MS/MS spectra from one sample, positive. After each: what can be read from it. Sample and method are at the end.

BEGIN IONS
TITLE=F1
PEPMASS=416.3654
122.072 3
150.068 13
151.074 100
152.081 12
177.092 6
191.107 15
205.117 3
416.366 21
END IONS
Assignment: Tentative formulas, best first: C24H51NO2P+ 0.15. By mass alone: 152.081 C7H10N3O+. Observed at 10.9 min.

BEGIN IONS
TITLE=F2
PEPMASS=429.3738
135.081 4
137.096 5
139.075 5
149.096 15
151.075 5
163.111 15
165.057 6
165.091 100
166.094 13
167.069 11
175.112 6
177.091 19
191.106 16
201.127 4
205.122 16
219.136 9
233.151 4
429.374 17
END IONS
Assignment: Best ion formula, uncertain: C29H49O2+. Observed at 10.7 min.
Peaks:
137.096 C9H13O+
139.075 C8H11O2+
149.096 C10H13O+
151.075 C9H11O2+
163.111 C11H15O+
165.091 C10H13O2+
175.112 C12H15O+
177.091 C11H13O2+
191.106 C12H15O2+
201.127 C14H17O+
205.122 C13H17O2+
219.136 C14H19O2+
429.374 C29H49O2+ precursor
Possible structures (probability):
Cc1c(C)c2c(c(C)c1O)C=CC(C)(CCCC(C)CCCC(C)CCCC(C)C)O2 as [M+H]+, p=30%
Tocopherylquinone, CC1=C(C)C(=O)C(CCC(C)(O)CCCC(C)CCCC(C)CCCC(C)C)=C(C)C1=O as [M+H-H2O]+, p=7%
not listed, p=63%

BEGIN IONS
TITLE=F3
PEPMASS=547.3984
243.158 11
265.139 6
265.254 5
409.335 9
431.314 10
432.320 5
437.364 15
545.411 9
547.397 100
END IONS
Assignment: Composition C31H56NaO6+; not identified further. This ion alone may not settle the call. Observed at 10.9 min.

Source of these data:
Source given for the study: food metagenome
Mass spectrometer: maXis
Study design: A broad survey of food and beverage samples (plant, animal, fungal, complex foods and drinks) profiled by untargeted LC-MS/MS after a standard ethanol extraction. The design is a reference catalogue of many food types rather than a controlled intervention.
Food category: food_source_complex
Extract: ethanol-water (19:1)
Setting: solid material, frozen
Method: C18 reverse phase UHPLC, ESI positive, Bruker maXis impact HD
Material: Chocolate_sweet_or_dark
Dataset: GFOP - Food - Beverage - Data set 1
